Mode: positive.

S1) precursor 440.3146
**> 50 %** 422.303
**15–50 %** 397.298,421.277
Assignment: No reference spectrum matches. Tentative formulas, best first: C21H47NO6P+ (46% of fragment height). The first would be C21H46NO6P as [M+H]+. It comes off at 520 s.

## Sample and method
Sample origin: Homo sapiens
Mass spectrometer: LTQ Orbitrap Velos
Study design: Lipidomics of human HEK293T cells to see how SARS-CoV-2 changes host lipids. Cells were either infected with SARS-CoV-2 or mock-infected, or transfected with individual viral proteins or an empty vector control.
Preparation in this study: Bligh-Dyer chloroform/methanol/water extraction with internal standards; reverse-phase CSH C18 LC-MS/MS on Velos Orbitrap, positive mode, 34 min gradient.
Run details: treatment: viral protein N plasmid; material: cells; time: 48 h; strain: HEK293T
Data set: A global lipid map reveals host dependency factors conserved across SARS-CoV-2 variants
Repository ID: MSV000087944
